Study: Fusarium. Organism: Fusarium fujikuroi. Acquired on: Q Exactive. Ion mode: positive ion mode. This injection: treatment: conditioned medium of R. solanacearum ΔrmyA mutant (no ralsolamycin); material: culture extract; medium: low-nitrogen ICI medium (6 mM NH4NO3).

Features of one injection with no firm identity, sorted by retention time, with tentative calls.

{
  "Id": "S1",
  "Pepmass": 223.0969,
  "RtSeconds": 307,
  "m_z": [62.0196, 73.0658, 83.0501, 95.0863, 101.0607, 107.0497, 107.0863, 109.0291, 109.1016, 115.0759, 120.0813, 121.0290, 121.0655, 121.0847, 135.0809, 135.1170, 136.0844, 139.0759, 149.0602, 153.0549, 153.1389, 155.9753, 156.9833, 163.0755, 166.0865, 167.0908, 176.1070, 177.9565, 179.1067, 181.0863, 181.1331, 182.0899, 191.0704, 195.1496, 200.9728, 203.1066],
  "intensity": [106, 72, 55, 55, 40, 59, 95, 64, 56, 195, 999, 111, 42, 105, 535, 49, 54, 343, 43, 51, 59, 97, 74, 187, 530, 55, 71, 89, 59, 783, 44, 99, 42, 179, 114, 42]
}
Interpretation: Losses from the precursor: C2H2O to 181.0863, C2H4O2 to 163.0755. Fragments with one fitting formula: 135.0809 C9H11O+, 120.0813 C8H10N+, 115.0759 C6H11O2+, 109.1016 C8H13+, 109.0291 C6H5O2+, 107.0863 C8H11+, 107.0497 C7H7O+, 95.0863 C7H11+, 83.0501 C5H7O+. Commonly read as 120.0813 (phenylalanine immonium), though other structures fit. Formula: undetermined. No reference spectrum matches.

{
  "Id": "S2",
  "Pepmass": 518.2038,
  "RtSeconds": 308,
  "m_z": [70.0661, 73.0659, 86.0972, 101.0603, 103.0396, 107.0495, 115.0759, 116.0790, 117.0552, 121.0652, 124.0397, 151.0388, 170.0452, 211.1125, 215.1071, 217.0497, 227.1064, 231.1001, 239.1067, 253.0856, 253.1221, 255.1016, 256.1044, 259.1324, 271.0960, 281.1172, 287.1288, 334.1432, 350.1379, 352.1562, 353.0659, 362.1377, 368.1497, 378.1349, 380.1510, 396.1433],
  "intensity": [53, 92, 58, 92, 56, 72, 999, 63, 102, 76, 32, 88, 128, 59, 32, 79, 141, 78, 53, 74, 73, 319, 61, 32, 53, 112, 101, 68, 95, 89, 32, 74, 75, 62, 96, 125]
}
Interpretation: Fragments with one fitting formula: 121.0652 C8H9O+, 117.0552 C5H9O3+, 115.0759 C6H11O2+, 107.0495 C7H7O+, 103.0396 C4H7O3+, 101.0603 C5H9O2+, 86.0972 C5H12N+, 70.0661 C4H8N+. Formula: undetermined. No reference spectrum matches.

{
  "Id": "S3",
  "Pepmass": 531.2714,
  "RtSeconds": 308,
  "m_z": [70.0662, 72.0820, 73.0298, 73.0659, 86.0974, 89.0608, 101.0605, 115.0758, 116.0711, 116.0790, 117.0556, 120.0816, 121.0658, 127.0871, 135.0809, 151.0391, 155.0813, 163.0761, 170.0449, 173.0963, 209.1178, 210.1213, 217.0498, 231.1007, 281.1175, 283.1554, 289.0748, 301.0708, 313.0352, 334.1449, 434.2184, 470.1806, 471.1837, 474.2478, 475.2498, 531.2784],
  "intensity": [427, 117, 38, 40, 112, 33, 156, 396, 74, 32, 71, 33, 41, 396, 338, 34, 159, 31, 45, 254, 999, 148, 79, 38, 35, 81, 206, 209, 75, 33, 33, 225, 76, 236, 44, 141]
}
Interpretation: Fragments with one fitting formula: 135.0809 C9H11O+, 127.0871 C6H11N2O+, 117.0556 C5H9O3+, 116.0711 C5H10NO2+, 115.0758 C6H11O2+, 101.0605 C5H9O2+, 86.0974 C5H12N+. Formula: undetermined. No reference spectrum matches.

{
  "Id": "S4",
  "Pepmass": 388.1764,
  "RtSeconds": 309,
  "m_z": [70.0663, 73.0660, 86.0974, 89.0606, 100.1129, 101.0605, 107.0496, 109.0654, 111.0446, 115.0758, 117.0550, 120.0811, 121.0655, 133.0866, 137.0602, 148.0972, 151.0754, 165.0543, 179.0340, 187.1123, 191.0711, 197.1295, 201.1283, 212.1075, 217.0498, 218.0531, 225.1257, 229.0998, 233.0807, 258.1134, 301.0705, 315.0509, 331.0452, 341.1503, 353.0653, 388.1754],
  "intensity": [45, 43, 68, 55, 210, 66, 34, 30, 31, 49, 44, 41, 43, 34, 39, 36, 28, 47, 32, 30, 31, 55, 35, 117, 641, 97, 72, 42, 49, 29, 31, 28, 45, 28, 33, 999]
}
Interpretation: Fragments with one fitting formula: 148.0972 C6H14NO3+, 133.0866 C6H13O3+, 121.0655 C8H9O+, 120.0811 C8H10N+, 117.0550 C5H9O3+, 115.0758 C6H11O2+, 107.0496 C7H7O+, 101.0605 C5H9O2+, 100.1129 C6H14N+, 89.0606 C4H9O2+, 86.0974 C5H12N+. Formula: undetermined. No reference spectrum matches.

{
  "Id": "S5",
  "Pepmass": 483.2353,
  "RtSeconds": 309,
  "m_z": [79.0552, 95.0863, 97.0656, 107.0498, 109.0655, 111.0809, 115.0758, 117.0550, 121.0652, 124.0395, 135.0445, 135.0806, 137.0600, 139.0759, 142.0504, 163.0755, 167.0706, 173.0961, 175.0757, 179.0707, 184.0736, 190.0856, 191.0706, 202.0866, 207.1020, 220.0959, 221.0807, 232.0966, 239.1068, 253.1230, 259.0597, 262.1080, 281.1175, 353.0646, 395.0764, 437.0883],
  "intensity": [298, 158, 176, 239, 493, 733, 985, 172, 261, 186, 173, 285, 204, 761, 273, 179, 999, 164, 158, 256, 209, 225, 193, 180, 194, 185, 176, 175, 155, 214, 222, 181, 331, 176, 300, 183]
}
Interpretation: Fragments with one fitting formula: 142.0504 C6H8NO3+, 124.0395 C6H6NO2+, 121.0652 C8H9O+, 117.0550 C5H9O3+, 115.0758 C6H11O2+, 111.0809 C7H11O+, 109.0655 C7H9O+, 107.0498 C7H7O+, 97.0656 C6H9O+, 95.0863 C7H11+, 79.0552 C6H7+. Formula: undetermined. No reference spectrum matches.

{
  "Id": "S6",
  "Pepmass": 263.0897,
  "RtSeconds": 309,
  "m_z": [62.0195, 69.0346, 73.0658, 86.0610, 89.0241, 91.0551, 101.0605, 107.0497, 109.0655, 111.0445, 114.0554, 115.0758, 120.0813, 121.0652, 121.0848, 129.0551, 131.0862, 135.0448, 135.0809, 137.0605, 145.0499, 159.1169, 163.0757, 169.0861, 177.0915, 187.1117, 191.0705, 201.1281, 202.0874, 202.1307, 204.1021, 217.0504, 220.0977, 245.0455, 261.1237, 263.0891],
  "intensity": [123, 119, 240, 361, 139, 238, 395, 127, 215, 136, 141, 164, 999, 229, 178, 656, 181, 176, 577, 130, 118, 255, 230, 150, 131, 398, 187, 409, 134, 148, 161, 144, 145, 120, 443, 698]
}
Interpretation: Fragments with one fitting formula: 159.1169 C12H15+, 137.0605 C8H9O2+, 135.0809 C9H11O+, 131.0862 C10H11+, 129.0551 C6H9O3+, 121.0652 C8H9O+, 120.0813 C8H10N+, 115.0758 C6H11O2+, 114.0554 C5H8NO2+, 111.0445 C6H7O2+, 109.0655 C7H9O+, 107.0497 C7H7O+, 101.0605 C5H9O2+, 91.0551 C7H7+, 89.0241 C3H5O3+, 86.0610 C4H8NO+. Commonly read as 120.0813 (phenylalanine immonium), 91.0551 (benzyl or tropylium), though other structures fit. Formula: undetermined. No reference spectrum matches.

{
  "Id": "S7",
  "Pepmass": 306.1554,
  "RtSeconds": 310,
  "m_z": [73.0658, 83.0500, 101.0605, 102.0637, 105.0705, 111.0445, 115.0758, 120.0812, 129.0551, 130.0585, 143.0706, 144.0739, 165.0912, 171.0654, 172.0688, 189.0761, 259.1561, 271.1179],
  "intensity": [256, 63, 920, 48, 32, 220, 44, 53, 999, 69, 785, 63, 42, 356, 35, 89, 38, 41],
  "ann": ["C4H9O+", "C5H7O+", "C5H9O2+", "", "", "C6H7O2+", "C6H11O2+", "", "C6H9O3+", "", "C7H11O3+", "", "C10H13O2+", "C8H11O4+", "", "C8H13O5+", "", "C13H19O6+ (H2O + NH3 lost)"]
}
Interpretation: Tentative composition C13H24NO7+.

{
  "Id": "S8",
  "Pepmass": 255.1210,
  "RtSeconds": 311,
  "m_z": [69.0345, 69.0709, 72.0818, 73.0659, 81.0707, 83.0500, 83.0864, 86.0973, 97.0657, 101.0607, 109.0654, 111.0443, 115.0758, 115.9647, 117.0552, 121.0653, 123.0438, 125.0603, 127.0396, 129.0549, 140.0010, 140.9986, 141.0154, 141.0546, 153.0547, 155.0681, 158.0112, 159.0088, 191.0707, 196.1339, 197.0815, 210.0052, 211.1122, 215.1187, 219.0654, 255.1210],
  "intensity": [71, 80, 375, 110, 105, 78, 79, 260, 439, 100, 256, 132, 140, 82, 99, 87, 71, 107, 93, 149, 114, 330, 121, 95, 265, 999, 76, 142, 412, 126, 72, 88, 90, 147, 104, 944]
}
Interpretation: Fragments with one fitting formula: 129.0549 C6H9O3+, 117.0552 C5H9O3+, 115.0758 C6H11O2+, 111.0443 C6H7O2+, 101.0607 C5H9O2+, 97.0657 C6H9O+, 86.0973 C5H12N+, 83.0864 C6H11+, 83.0500 C5H7O+, 81.0707 C6H9+. Commonly read as 86.0973 (leucine or isoleucine immonium), though other structures fit. Formula: undetermined. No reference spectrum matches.
